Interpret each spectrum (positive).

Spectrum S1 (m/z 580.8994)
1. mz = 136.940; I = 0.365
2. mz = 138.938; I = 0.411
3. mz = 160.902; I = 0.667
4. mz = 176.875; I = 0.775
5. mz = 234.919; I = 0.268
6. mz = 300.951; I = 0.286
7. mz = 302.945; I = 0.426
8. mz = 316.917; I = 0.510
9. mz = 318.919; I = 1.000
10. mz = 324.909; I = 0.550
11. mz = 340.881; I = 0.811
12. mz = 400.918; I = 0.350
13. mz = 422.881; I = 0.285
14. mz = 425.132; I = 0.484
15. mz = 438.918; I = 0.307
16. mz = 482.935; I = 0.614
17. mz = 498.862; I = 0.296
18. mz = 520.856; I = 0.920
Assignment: Reads as inorganic or metal-containing ion. Estimated probability 0.65. Elutes at 0.5 min.

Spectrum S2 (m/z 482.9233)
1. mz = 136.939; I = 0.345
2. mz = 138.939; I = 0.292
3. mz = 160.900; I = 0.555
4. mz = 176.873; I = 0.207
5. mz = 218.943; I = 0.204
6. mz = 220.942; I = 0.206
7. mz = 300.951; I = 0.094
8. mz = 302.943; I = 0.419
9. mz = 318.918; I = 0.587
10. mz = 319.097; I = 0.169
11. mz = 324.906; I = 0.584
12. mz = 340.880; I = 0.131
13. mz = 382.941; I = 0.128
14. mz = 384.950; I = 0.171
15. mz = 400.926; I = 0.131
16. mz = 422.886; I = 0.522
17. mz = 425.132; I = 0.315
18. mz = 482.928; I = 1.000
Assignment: Reads as inorganic or metal-containing ion. This scan alone may not settle the call. Estimated probability 0.78. Elutes at 0.4 min.

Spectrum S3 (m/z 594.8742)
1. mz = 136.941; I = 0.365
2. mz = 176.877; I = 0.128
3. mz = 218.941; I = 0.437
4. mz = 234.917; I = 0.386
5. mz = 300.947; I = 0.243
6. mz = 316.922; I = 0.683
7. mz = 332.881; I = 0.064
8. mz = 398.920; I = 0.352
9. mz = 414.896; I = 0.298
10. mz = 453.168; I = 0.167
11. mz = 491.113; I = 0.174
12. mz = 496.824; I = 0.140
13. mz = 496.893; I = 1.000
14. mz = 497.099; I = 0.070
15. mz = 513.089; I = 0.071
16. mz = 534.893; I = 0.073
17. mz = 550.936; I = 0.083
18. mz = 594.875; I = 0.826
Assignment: Reads as inorganic or metal-containing ion. Estimated probability 0.80. Elutes at 0.5 min.

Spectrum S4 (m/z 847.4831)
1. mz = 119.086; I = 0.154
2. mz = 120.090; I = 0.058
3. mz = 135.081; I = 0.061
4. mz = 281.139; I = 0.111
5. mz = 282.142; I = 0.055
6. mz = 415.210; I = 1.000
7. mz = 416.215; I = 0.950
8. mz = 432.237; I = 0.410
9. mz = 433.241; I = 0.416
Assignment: Small ions: 135.081 C9H11O+, 119.086 C9H11+. Elutes at 0.6 min.

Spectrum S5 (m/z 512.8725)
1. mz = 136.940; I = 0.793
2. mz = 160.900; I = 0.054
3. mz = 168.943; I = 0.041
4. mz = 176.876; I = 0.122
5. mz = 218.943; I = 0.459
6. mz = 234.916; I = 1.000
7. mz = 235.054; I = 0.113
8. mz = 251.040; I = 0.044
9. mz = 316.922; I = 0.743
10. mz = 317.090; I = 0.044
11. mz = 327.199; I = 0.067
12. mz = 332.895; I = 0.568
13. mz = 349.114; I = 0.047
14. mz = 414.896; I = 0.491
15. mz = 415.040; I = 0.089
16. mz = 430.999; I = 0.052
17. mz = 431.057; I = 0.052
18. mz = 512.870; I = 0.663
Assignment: Reads as inorganic or metal-containing ion. Estimated probability 0.80. Elutes at 0.4 min.

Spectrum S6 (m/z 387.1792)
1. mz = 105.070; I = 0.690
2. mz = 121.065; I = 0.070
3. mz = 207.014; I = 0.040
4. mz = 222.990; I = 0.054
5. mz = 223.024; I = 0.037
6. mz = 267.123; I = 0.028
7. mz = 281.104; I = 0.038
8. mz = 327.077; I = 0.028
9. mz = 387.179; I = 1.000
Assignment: Tentatively Cc1ccc(C2OC3COC(c4ccc(C)cc4)OC3C(C(O)CO)O2)cc1 (C22H26O6, [M+H]+). Estimated probability 0.54. Elutes at 0.4 min.
Fragment ions: 105.070 C8H9+ | 121.065 C8H9O+ | 223.024 C10H7O6+ | 267.123 C14H19O5+ | 387.179 C22H27O6+ (precursor)
Structure candidates for C22H26O6 [M+H]+, most likely first: Cc1ccc(C2OC3COC(c4ccc(C)cc4)OC3C(C(O)CO)O2)cc1, p=0.54 | Cc1ccccc1C1(C)OC2COC(c3ccccc3)OC2C(C(O)CO)O1, p=0.04 | Cc1ccc(C2OCC(C3OC(c4ccc(C)cc4)OC3C(O)CO)O2)cc1, p=0.04 | Cc1cccc(C2OC3COC(c4cccc(C)c4)OC3C(C(O)CO)O2)c1, p=0.03 | other, p=0.35

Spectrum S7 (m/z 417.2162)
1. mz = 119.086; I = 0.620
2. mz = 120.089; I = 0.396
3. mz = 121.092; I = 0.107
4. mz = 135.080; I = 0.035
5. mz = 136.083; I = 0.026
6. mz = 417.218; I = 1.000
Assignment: Small ions: 119.086 C9H11+. Formula candidates: C26H29N2O3+, score 0.41. Elutes at 0.5 min.

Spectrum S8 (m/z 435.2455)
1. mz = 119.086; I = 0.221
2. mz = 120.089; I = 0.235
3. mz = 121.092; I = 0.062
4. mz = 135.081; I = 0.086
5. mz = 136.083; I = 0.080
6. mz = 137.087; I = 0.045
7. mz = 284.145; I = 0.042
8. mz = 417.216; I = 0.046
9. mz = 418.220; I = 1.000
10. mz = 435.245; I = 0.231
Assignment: Losses from the precursor: NH3 to 418.220. Small ions: 135.081 C9H11O+, 119.086 C9H11+. Elutes at 0.6 min.

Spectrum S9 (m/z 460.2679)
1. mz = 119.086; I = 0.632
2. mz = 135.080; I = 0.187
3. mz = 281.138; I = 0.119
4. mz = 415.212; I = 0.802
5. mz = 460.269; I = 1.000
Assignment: Ion formula probably C26H38NO6+. Estimated probability 0.59. Elutes at 0.5 min.
Fragment ions: 119.086 C9H11+ | 135.080 C9H11O+ | 281.138 C15H21O5+ | 415.212 C24H31O6+ (loss of C2H7N) | 460.269 C26H38NO6+ (precursor)

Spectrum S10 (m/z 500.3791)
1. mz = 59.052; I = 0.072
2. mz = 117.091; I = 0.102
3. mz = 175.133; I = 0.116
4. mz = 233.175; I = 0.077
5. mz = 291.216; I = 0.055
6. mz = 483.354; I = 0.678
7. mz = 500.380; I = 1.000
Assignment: Tentatively PPG (8), CC(O)COC(C)COC(C)COC(C)COC(C)COC(C)COC(C)COC(C)CO or a related isomer (C24H50O9, [M+NH4]+). Estimated probability 0.68. Elutes at 0.5 min.
Fragment ions: 117.091 C6H13O2+ | 175.133 C9H19O3+ | 233.175 C12H25O4+ | 483.354 C24H51O9+ (loss of NH3) | 500.380 C24H54NO9+ (precursor)
Structure candidates for C24H50O9 [M+NH4]+, most likely first: PPG (8), CC(O)COC(C)COC(C)COC(C)COC(C)COC(C)COC(C)COC(C)CO, p=0.20 | CC(O)COC(C)COC(C)COC(C)COCC(C)OCC(C)OCC(C)OCC(C)O, p=0.07 | OCCCOCCCOCCCOCCCOCCCOCCCOCCCOCCCO, p=0.06 | other, p=0.67

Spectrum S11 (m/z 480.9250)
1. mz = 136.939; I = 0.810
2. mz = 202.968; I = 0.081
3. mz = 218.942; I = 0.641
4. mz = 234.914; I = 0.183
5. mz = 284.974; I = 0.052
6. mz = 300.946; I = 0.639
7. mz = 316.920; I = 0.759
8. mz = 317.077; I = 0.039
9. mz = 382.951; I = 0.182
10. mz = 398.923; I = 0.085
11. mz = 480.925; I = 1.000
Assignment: Reads as inorganic or metal-containing ion. Estimated probability 0.80. Elutes at 0.4 min.

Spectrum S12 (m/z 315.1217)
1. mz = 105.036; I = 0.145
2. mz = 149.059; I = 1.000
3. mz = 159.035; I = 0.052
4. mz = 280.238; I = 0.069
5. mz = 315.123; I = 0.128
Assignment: Tentatively Diethylene glycol dibenzoate, O=C(OCCOCCOC(=O)c1ccccc1)c1ccccc1 (C18H18O5, [M+H]+). This scan alone may not settle the call. Estimated probability 0.53. Elutes at 0.6 min.
Fragment ions: 149.059 C9H9O2+ | 315.123 C18H19O5+ (precursor)
Structure candidates for C18H18O5 [M+H]+, most likely first: Diethylene glycol dibenzoate, O=C(OCCOCCOC(=O)c1ccccc1)c1ccccc1, p=0.53 | other, p=0.47

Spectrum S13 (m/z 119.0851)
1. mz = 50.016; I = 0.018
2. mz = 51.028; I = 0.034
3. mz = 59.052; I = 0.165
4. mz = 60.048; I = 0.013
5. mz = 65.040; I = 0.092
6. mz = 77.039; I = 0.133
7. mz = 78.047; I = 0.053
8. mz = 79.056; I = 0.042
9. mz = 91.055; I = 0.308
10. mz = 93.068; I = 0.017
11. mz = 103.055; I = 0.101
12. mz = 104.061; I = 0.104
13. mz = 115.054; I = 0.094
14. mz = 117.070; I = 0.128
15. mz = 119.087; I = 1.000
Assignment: The ion is C9H11+. May be an in-source fragment. Elutes at 0.6 min.

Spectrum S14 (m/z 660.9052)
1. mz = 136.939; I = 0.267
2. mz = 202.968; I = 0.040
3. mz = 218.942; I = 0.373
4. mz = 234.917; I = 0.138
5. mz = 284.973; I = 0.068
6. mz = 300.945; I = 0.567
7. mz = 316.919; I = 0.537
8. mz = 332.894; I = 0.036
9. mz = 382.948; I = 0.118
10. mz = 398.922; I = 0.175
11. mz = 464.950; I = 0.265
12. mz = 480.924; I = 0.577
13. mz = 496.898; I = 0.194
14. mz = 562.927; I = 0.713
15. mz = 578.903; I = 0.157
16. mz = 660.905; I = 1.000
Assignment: Reads as inorganic or metal-containing ion. Estimated probability 0.80. Elutes at 0.4 min.

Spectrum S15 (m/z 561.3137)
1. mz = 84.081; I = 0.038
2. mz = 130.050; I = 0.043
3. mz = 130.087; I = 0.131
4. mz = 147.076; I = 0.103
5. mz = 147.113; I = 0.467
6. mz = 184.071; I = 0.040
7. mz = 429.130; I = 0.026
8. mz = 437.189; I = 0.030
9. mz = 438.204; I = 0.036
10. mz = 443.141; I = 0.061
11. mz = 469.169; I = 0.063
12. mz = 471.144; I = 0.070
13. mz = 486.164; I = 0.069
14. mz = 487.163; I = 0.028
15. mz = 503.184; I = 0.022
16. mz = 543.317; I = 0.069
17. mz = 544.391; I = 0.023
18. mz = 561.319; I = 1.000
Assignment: Small ions: 147.113 C6H15N2O2+, 147.076 C5H11N2O3+, 130.087 C6H12NO2+, 130.050 C5H8NO3+, 84.081 C5H10N+. Elutes at 0.6 min.

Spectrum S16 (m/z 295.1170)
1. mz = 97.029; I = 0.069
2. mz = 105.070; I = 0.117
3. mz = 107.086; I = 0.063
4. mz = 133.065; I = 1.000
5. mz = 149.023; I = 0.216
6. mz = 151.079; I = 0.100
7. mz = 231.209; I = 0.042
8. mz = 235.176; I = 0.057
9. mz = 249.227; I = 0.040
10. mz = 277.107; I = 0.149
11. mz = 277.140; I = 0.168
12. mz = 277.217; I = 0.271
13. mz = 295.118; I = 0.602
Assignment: Ion C15H19O6+, likely [M+H]+ of C15H18O6; structure open. This scan alone may not settle the call. Estimated probability 0.72. Elutes at 0.6 min.
Fragment ions: 97.029 C5H5O2+ | 105.070 C8H9+ | 107.086 C8H11+ | 133.065 C9H9O+ | 149.023 C8H5O3+ | 277.107 C15H17O5+ (loss of H2O) | 295.118 C15H19O6+ (precursor)

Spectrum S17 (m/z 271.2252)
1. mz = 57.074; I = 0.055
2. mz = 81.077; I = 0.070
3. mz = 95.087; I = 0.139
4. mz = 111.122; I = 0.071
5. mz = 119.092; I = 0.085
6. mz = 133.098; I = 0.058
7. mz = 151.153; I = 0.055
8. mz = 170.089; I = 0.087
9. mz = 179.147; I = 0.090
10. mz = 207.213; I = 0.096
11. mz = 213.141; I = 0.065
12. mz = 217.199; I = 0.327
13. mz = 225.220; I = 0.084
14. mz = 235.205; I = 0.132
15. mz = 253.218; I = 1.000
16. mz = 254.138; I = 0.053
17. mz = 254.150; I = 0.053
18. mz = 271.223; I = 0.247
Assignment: Ion C16H31O3+, likely [M+H]+ of C16H30O3; structure open. This scan alone may not settle the call. Estimated probability 0.87. Elutes at 0.7 min.
Fragment ions: 235.205 C16H27O+ (loss of 2 H2O) | 253.218 C16H29O2+ (loss of H2O)
Structure candidates for C16H30O3 [M+H]+, most likely first: 8-Oxohexadecanoic acid, CCCCCCCCC(=O)CCCCCCC(=O)O, p=0.08 | 4-keto palmitic acid, CCCCCCCCCCCCC(=O)CCC(=O)O, p=0.05 | 9-Oxohexadecanoic acid, CCCCCCCC(=O)CCCCCCCC(=O)O, p=0.03 | other, p=0.84

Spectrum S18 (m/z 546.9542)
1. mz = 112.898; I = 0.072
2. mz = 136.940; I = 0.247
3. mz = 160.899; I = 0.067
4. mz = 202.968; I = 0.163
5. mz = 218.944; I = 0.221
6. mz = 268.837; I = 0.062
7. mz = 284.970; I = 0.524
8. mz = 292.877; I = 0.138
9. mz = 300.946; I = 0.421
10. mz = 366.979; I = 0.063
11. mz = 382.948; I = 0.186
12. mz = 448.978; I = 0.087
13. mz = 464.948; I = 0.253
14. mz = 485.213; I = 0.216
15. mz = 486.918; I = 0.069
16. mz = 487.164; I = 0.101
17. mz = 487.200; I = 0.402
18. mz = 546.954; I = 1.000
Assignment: Reads as inorganic or metal-containing ion. Estimated probability 0.80. Elutes at 0.5 min.

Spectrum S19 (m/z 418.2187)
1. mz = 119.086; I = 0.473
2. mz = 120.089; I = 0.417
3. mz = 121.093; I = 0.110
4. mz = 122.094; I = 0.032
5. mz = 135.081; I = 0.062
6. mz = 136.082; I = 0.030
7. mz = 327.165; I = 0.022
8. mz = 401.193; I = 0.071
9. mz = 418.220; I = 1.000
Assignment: Losses from the precursor: NH3 to 401.193. Small ions: 135.081 C9H11O+, 119.086 C9H11+. Elutes at 0.6 min.

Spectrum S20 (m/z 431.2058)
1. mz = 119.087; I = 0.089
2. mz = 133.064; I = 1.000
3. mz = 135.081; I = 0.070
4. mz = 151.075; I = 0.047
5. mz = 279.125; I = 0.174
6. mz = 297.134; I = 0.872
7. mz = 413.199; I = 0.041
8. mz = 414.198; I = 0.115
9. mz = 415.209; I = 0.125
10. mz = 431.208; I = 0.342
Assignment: Ion formula probably C24H31O7+. Another ion of the same compound would help confirm this. Estimated probability 0.53. Elutes at 0.6 min.
Fragment ions: 133.064 C9H9O+ | 135.081 C9H11O+ | 151.075 C9H11O2+ | 297.134 C15H21O6+ | 431.208 C24H31O7+ (precursor)

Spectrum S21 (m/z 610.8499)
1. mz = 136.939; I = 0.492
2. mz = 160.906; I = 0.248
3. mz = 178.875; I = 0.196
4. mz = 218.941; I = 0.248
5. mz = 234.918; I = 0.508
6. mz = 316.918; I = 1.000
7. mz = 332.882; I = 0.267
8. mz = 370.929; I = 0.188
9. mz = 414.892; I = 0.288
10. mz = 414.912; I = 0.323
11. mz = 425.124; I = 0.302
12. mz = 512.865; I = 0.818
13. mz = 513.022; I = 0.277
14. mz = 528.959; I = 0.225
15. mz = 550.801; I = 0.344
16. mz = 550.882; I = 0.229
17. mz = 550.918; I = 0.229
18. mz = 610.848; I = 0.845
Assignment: Reads as inorganic or metal-containing ion. Estimated probability 0.65. Elutes at 0.5 min.

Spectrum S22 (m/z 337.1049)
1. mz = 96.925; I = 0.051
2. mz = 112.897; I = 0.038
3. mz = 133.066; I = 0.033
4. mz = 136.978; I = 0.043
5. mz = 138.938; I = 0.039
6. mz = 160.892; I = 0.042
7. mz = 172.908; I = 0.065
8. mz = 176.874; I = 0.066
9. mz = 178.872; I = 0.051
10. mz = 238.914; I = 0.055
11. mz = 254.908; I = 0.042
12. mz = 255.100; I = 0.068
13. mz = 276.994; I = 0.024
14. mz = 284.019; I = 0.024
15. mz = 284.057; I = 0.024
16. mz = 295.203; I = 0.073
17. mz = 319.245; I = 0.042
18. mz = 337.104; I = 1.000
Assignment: Ion formula probably C18H18NaO5+. Another ion of the same compound would help confirm this. Elutes at 0.5 min.

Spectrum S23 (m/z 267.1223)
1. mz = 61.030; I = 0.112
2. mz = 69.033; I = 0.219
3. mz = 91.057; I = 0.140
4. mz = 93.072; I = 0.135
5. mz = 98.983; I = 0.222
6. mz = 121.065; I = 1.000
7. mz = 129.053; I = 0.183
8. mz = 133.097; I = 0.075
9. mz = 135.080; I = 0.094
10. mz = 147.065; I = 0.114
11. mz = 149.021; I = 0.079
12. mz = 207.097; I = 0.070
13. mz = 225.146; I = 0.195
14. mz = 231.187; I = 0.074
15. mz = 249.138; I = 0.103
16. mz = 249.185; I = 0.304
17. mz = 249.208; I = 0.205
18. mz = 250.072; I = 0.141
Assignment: Losses from the precursor: C6H10O4 to 121.065. Small ions: 133.097 C5H13N2O2+, 121.065 C8H9O+. Elutes at 0.5 min.

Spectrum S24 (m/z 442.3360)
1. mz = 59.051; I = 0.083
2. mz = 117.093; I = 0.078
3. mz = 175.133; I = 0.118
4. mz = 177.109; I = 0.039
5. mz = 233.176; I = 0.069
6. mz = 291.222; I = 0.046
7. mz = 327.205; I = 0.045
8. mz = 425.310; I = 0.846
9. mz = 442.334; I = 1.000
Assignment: Losses from the precursor: NH3 to 425.310. Formula candidates: C25H48NO3S+, score 0.14. Elutes at 0.5 min.

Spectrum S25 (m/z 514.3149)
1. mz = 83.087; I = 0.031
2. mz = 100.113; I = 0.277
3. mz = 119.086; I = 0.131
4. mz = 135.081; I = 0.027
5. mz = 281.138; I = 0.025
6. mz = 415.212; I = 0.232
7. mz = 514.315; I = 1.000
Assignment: Small ions: 135.081 C9H11O+, 119.086 C9H11+. Elutes at 0.5 min.

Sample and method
Source: Rattus norvegicus
Run details: sex: Male; treatment: untrained control; strain: high capacity runner (HCR); time: 14 week of age; material: plasma; method: RP LC-QTOF
Dataset: Metabolomics Workbench ST000759 - GNPS - Age and exercise effect on metabolomics in rats
Tags: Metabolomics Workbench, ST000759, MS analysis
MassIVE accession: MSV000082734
